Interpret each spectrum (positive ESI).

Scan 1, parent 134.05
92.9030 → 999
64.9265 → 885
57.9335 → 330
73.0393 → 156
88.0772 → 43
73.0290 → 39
Reads as inorganic or metal-containing ion. It comes off at 13.3 min.

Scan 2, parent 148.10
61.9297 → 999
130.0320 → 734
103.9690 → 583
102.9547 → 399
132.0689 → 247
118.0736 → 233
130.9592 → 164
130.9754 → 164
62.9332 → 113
Reads as inorganic or metal-containing ion. This scan alone may not settle the call. It comes off at 13.3 min.

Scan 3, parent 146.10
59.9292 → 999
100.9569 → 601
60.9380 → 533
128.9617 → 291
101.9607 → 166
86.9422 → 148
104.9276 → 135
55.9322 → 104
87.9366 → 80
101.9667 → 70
Reads as inorganic or metal-containing ion. It comes off at 13.3 min.

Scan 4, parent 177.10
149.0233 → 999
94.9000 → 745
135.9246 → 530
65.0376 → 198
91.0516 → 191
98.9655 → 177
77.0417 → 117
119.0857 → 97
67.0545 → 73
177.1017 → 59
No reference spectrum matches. No formula scored well. It comes off at 13.3 min.

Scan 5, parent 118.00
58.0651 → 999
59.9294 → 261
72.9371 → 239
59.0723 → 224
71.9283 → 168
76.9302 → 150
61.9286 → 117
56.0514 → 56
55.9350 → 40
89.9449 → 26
Reads as inorganic or metal-containing ion. This scan alone may not settle the call. It comes off at 13.3 min.

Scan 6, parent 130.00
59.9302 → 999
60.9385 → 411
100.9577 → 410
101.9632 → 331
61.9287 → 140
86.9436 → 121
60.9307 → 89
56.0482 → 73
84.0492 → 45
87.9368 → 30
Reads as inorganic or metal-containing ion. It comes off at 13.3 min.

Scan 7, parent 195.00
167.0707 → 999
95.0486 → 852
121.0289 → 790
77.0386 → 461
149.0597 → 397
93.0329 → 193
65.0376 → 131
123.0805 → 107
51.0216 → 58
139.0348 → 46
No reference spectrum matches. No formula scored well. It comes off at 13.3 min.

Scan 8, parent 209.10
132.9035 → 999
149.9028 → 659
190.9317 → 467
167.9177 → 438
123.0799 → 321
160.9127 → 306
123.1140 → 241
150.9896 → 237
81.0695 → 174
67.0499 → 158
Reads as inorganic or metal-containing ion. This scan alone may not settle the call. It comes off at 13.3 min.

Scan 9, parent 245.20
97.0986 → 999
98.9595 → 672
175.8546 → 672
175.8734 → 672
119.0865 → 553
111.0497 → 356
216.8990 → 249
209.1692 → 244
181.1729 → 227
Reads as inorganic or metal-containing ion. This scan alone may not settle the call. It comes off at 13.3 min.

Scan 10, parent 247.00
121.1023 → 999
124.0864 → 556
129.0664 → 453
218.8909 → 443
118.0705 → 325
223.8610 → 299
Reads as inorganic or metal-containing ion. This scan alone may not settle the call. It comes off at 13.3 min.

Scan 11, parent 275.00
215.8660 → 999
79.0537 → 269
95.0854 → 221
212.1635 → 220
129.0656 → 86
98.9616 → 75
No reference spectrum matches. No formula scored well. It comes off at 13.3 min.

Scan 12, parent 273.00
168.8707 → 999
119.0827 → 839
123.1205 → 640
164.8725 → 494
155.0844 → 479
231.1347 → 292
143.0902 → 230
Reads as inorganic or metal-containing ion. This scan alone may not settle the call. It comes off at 13.3 min.

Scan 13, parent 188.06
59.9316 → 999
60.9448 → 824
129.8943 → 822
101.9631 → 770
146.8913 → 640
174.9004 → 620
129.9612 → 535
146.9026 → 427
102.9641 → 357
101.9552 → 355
Reads as inorganic or metal-containing ion. This scan alone may not settle the call. It comes off at 13.3 min.

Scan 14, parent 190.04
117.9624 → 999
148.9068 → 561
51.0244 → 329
Reads as inorganic or metal-containing ion. This scan alone may not settle the call. It comes off at 13.3 min.

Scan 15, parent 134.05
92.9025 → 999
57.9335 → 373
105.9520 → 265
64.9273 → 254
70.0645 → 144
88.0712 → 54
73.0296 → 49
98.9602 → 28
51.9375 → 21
Reads as inorganic or metal-containing ion. It comes off at 13.3 min.

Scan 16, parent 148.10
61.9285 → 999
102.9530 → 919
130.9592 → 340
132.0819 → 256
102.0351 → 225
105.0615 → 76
Reads as inorganic or metal-containing ion. This scan alone may not settle the call. It comes off at 13.3 min.

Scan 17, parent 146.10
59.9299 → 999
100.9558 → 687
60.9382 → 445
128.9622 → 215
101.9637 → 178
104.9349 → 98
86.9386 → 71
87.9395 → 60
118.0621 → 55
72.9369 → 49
Reads as inorganic or metal-containing ion. It comes off at 13.3 min.

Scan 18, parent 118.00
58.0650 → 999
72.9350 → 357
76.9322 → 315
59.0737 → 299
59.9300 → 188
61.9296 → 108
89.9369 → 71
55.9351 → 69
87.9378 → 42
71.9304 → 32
Reads as inorganic or metal-containing ion. This scan alone may not settle the call. It comes off at 13.3 min.

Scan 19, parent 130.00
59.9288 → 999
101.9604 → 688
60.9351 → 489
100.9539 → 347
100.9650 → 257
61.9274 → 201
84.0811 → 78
Reads as inorganic or metal-containing ion. It comes off at 13.3 min.

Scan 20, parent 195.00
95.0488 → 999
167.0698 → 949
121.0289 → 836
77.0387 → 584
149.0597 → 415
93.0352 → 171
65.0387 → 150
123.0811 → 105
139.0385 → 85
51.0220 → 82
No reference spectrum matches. No formula scored well. It comes off at 13.3 min.

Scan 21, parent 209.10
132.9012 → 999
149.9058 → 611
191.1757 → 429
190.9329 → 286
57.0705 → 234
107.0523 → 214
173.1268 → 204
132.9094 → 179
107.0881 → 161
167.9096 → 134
Reads as inorganic or metal-containing ion. This scan alone may not settle the call. It comes off at 13.3 min.

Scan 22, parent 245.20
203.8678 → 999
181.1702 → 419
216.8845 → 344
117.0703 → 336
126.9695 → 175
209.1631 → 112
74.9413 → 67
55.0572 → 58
Reads as inorganic or metal-containing ion. This scan alone may not settle the call. It comes off at 13.3 min.

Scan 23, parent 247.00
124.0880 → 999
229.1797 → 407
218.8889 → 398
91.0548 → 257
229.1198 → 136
Reads as inorganic or metal-containing ion. This scan alone may not settle the call. It comes off at 13.3 min.

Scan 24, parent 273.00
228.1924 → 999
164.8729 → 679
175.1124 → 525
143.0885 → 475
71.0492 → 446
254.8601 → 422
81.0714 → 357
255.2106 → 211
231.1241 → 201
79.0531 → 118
Reads as inorganic or metal-containing ion. This scan alone may not settle the call. It comes off at 13.3 min.

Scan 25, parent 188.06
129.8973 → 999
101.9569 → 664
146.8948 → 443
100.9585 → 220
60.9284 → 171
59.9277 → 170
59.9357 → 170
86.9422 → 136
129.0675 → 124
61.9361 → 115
Reads as inorganic or metal-containing ion. It comes off at 13.3 min.

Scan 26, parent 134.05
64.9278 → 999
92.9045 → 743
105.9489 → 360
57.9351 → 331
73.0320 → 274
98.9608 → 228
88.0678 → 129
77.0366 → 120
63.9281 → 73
Reads as inorganic or metal-containing ion. It comes off at 13.4 min.

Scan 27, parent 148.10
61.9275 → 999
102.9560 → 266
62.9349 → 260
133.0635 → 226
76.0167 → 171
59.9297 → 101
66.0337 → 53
Reads as inorganic or metal-containing ion. It comes off at 13.4 min.

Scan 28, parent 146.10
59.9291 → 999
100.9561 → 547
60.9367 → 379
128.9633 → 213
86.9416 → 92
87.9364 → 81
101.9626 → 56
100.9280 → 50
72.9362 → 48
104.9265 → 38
Reads as inorganic or metal-containing ion. It comes off at 13.4 min.

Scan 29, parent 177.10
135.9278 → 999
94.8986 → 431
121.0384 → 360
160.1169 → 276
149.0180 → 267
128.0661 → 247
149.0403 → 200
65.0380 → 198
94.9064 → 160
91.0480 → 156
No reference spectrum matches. No formula scored well. It comes off at 13.4 min.

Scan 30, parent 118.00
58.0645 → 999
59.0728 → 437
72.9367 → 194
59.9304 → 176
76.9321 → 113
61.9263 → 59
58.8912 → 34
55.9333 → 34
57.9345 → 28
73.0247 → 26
Reads as inorganic or metal-containing ion. This scan alone may not settle the call. It comes off at 13.4 min.

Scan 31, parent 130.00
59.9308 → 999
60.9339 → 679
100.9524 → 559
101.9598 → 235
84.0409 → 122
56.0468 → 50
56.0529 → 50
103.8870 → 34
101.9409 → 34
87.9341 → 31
Reads as inorganic or metal-containing ion. It comes off at 13.4 min.

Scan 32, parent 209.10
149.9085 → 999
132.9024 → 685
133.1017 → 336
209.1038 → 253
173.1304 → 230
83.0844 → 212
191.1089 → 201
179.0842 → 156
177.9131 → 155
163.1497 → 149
Reads as inorganic or metal-containing ion. This scan alone may not settle the call. It comes off at 13.4 min.

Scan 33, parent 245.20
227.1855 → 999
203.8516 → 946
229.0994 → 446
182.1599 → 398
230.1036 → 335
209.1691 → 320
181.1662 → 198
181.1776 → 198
Reads as inorganic or metal-containing ion. This scan alone may not settle the call. It comes off at 13.4 min.

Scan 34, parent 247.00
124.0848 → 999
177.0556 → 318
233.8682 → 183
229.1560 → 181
Reads as inorganic or metal-containing ion. This scan alone may not settle the call. It comes off at 13.4 min.

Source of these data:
MS platform: ABI Sciex 5600 TripleTOF
Run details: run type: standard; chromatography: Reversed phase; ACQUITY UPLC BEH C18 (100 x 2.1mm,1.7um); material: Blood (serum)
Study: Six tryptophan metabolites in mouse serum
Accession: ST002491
